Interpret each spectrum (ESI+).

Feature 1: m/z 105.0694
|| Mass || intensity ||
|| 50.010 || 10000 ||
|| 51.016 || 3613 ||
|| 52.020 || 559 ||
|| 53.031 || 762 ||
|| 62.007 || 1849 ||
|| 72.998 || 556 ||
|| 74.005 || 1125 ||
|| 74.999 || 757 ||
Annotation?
Ion formula C8H9+; adduct and structure open. Some main peaks are unassigned, so the spectrum may be mixed. Elutes at 2.0 min.

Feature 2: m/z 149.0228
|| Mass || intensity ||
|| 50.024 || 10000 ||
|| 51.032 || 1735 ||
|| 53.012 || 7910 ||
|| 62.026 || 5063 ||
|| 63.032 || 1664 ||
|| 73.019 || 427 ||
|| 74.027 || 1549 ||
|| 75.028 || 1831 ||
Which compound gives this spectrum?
Tentative composition C8H5O3+. Some main peaks are unassigned, so the spectrum may be mixed. Elutes at 2.1 min.

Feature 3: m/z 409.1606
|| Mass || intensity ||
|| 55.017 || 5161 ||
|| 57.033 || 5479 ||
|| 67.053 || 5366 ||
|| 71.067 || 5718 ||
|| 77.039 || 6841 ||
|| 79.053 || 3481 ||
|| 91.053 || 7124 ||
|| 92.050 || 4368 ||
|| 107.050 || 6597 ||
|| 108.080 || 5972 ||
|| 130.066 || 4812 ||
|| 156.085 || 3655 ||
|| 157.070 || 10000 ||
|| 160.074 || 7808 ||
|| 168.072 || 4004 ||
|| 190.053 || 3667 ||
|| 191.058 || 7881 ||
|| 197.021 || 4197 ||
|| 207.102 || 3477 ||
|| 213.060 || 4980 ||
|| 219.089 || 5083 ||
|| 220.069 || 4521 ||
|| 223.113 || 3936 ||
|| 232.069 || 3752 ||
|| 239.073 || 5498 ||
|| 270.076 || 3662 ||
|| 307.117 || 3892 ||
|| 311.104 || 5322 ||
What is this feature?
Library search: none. No confident formula. Fragments with one fitting formula: 92.050 C6H6N+, 77.039 C6H5+, 57.033 C3H5O+, 55.017 C3H3O+. Elutes at 1.9 min.

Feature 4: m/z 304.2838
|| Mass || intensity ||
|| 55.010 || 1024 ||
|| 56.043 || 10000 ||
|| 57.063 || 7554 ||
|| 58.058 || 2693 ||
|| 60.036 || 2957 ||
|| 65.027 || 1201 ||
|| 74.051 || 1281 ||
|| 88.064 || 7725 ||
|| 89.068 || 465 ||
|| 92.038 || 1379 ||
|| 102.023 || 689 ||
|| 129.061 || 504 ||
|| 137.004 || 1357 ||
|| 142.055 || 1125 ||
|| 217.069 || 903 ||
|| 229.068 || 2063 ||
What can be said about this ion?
Tentative composition C17H38NO3+. This ion alone may not settle the call. Some main peaks are unassigned, so the spectrum may be mixed. Elutes at 2.2 min.

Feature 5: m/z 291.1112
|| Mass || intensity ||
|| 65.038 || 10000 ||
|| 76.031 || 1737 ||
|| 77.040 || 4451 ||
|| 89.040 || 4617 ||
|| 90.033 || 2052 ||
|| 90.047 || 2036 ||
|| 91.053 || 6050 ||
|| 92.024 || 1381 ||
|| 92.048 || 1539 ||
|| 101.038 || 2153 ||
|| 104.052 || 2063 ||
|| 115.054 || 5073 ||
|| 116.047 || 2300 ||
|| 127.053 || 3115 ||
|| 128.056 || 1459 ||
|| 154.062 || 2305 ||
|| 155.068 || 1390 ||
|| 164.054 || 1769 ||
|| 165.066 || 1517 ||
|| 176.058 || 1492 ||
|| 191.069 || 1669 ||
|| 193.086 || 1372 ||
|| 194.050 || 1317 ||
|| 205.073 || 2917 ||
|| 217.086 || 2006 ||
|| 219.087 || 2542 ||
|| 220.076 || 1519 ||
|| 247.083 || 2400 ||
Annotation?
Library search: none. Ranked ion formulas (unconfirmed): C10H19N4O4S+ (100% of fragment height). Fragments with one fitting formula: 115.054 C9H7+, 101.038 C8H5+. Elutes at 1.8 min.

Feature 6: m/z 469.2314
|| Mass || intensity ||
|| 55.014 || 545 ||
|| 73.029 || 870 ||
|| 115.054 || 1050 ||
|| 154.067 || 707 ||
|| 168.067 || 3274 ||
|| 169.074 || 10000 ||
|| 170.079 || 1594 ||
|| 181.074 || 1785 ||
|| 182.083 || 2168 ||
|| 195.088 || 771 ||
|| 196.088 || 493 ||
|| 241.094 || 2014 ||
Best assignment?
Tentative composition C26H38KO5+. This ion alone may not settle the call. Some main peaks are unassigned, so the spectrum may be mixed. Elutes at 1.9 min.

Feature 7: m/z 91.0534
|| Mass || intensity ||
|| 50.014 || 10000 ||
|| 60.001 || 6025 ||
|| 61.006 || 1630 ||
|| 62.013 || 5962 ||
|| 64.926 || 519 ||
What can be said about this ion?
Tentative composition C7H7+. A better scan would help confirm this. Estimated probability 0.81. Elutes at 1.9 min.

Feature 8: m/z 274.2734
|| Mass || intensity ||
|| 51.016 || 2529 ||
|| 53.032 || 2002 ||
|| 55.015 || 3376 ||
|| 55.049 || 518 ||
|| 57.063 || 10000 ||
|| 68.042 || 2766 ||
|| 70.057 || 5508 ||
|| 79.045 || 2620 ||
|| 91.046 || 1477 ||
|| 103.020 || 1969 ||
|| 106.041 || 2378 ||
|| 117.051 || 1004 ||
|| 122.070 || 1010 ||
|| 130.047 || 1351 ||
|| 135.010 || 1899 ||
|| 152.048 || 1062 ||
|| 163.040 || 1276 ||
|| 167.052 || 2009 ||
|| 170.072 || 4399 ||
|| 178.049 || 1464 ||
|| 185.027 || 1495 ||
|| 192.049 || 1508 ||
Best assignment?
Tentative composition C16H36NO2+. Some main peaks are unassigned, so the spectrum may be mixed. Elutes at 2.0 min.

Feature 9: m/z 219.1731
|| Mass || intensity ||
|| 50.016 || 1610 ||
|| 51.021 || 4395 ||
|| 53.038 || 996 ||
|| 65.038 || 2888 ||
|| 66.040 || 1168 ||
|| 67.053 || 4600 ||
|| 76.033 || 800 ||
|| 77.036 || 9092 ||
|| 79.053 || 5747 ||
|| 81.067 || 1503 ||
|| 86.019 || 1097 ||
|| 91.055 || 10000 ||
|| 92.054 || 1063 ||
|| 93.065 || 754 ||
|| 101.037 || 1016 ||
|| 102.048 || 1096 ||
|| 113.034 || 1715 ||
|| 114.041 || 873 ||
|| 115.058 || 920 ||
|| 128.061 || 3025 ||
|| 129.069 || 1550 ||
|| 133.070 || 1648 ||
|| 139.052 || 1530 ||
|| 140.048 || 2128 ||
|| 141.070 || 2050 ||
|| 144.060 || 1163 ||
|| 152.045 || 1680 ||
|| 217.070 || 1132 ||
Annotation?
Ion C15H23O+, likely [M+H]+ of C15H22O; structure open. Some main peaks are unassigned, so the spectrum may be mixed. Elutes at 1.8 min.

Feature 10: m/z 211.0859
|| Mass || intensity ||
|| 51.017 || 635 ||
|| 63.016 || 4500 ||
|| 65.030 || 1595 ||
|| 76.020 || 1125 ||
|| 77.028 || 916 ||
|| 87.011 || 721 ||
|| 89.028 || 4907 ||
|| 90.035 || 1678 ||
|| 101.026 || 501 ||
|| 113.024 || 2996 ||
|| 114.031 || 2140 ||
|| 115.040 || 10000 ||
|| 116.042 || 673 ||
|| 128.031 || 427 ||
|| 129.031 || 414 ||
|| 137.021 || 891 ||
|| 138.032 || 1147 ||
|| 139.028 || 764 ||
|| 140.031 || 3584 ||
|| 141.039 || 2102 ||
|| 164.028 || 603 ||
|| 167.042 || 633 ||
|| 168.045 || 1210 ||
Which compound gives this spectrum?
Tentative composition C13H11N2O+. A better scan would help confirm this. Some main peaks are unassigned, so the spectrum may be mixed. Elutes at 2.0 min.

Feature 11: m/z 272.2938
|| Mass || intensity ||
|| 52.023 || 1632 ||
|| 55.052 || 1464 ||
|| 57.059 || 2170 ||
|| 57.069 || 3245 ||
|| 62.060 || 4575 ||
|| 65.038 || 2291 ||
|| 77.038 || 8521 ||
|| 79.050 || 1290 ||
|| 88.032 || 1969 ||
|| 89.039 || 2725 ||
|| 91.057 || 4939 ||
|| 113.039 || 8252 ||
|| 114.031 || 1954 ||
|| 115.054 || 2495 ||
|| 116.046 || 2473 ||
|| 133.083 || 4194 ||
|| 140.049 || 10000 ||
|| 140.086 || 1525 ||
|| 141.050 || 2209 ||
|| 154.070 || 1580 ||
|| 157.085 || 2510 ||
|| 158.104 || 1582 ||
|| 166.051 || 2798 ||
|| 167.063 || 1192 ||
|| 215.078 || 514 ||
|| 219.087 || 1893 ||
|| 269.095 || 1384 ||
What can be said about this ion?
Tentative composition C17H38NO+. A better scan would help confirm this. Elutes at 2.3 min.

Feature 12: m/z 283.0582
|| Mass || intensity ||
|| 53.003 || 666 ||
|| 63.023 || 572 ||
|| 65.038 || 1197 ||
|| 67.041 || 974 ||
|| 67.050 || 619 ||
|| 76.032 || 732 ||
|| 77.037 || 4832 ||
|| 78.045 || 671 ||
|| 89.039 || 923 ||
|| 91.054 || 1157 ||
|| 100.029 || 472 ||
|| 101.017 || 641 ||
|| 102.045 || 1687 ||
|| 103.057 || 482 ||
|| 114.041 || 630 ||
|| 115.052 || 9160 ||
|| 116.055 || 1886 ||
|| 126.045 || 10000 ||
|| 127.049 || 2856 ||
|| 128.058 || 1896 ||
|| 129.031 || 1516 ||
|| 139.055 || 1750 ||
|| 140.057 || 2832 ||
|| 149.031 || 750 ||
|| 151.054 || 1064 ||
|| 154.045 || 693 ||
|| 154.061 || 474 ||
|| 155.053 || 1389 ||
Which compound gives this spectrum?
Tentative composition C16H11O5+. A better scan would help confirm this. Estimated probability 0.86. Elutes at 1.9 min.
Peaks: 53.003 C3HO+; 63.023 C5H3+; 65.038 C5H5+; 77.037 C6H5+; 89.039 C7H5+; 115.052 C9H7+; 139.055 C11H7+; 151.054 C12H7+

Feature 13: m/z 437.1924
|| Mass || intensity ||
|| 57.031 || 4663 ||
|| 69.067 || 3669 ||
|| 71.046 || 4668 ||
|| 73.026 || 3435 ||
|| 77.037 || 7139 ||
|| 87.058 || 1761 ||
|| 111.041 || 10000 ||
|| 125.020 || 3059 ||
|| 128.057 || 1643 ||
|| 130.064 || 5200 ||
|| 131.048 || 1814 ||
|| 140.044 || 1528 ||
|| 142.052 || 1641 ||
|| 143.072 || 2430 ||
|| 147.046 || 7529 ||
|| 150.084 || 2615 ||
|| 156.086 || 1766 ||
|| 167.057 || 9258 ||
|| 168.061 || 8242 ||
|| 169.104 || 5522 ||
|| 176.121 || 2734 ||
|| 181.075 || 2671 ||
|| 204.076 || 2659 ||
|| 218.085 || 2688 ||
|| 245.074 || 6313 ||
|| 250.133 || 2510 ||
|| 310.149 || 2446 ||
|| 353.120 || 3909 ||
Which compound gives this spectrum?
Tentative composition C24H30NaO6+. A better scan would help confirm this. Elutes at 2.3 min.

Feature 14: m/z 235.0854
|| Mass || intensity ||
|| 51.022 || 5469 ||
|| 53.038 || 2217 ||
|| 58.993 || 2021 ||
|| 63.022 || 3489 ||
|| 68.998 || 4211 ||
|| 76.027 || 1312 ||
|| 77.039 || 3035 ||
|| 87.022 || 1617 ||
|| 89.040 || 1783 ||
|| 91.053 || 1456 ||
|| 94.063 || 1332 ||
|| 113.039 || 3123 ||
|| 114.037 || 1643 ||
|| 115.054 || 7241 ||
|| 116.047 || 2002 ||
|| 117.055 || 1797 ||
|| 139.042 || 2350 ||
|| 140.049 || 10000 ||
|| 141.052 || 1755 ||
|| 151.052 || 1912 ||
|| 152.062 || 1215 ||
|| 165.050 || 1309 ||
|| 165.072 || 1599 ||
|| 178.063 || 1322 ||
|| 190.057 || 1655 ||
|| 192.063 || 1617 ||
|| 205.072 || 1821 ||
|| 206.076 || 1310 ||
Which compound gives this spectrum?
Ion C15H11N2O+, likely [M+H]+ of C15H10N2O; structure open. A better scan would help confirm this. Estimated probability 0.87. Elutes at 1.8 min.
Peaks: 51.022 C4H3+; 53.038 C4H5+; 63.022 C5H3+; 77.039 C6H5+; 91.053 C7H7+; 113.039 C9H5+; 115.054 C9H7+; 140.049 C10H6N+ loss of C5H5NO; 178.063 C13H8N+ loss of C2H3NO
Candidates for C15H10N2O [M+H]+, with the chance of each: 0.14 Cc1cc(=O)c2nccc3c4ccccc4n1c23; 0.86 something else

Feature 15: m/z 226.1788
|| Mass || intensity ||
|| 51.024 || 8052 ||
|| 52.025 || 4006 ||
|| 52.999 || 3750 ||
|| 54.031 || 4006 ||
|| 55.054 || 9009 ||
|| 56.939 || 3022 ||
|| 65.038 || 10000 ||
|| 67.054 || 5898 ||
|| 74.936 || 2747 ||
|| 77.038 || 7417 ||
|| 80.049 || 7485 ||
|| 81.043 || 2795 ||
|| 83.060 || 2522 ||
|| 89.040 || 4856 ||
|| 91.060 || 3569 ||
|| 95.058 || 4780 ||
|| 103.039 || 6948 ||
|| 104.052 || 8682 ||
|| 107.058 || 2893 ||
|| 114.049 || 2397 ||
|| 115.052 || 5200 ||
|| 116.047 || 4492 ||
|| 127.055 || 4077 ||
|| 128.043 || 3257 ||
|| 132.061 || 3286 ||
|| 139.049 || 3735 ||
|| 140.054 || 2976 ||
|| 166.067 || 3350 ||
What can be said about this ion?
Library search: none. No confident formula. Fragments with one fitting formula: 67.054 C5H7+, 55.054 C4H7+, 51.024 C4H3+. Elutes at 1.8 min.

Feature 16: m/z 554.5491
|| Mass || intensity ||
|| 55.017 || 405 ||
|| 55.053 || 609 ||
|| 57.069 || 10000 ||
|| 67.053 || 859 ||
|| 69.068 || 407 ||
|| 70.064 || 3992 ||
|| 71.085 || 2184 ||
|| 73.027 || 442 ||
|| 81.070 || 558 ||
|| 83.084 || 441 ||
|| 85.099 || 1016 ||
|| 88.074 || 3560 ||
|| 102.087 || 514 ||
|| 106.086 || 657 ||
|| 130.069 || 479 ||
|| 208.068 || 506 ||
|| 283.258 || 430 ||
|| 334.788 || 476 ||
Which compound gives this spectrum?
Tentative composition C35H72NO3+. Estimated probability 0.88. Elutes at 2.3 min.
Peaks: 55.017 C3H3O+; 55.053 C4H7+; 57.069 C4H9+; 67.053 C5H7+; 71.085 C5H11+; 73.027 C3H5O2+; 81.070 C6H9+; 83.084 C6H11+

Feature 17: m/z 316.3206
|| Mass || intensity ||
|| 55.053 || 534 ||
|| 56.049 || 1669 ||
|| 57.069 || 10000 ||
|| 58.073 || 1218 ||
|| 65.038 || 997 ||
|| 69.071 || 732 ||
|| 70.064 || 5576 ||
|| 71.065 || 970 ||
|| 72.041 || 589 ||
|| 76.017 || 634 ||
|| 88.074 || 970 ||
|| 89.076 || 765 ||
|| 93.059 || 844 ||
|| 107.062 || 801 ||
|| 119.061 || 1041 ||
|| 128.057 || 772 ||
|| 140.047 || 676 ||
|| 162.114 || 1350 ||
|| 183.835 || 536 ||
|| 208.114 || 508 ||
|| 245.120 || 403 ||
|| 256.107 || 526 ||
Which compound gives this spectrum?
Ion C19H42NO2+, likely [M+H]+ of C19H41NO2; structure open. Estimated probability 0.88. Elutes at 2.3 min.
Peaks: 55.053 C4H7+; 56.049 C3H6N+; 57.069 C4H9+; 65.038 C5H5+; 69.071 C5H9+; 70.064 C4H8N+; 88.074 C4H10NO+
Candidates for C19H41NO2 [M+H]+, with the chance of each: 0.55 2-[2-hydroxyethyl(pentadecyl)amino]ethanol, CCCCCCCCCCCCCCCN(CCO)CCO; 0.45 something else

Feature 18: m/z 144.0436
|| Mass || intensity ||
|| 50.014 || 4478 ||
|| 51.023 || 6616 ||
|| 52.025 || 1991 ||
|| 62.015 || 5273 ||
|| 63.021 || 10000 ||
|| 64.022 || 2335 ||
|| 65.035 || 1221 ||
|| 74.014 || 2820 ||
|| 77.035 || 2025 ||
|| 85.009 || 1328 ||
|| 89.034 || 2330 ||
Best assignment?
Tentative composition C9H6NO+. The call may need more than this one scan. Some main peaks are unassigned, so the spectrum may be mixed. Elutes at 1.9 min.

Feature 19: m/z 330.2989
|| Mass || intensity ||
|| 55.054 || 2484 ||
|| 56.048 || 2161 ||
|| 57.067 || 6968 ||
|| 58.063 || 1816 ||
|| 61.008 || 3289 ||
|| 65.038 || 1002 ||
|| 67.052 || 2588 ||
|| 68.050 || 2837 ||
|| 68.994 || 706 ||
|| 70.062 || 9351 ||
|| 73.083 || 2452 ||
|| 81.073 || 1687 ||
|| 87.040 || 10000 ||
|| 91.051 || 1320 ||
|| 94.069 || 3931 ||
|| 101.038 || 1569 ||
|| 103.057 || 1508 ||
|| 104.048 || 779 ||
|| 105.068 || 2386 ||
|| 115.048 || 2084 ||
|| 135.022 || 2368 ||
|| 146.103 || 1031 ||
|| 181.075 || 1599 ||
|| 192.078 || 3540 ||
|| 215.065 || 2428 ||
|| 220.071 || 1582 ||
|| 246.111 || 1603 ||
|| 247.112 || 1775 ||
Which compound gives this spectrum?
Tentative composition C19H40NO3+. Some main peaks are unassigned, so the spectrum may be mixed. Elutes at 2.3 min.

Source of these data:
Sample origin: Antarctic bacteria
Mass spectrometer: Agilent QTOF
Study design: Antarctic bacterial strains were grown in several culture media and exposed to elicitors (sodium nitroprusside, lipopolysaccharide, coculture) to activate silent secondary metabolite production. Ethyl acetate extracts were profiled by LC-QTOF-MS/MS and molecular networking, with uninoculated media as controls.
This injection: medium: M2
Data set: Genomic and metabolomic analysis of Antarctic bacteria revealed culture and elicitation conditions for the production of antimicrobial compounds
Keywords: Metabolome, Antarctic, Bacteria
MassIVE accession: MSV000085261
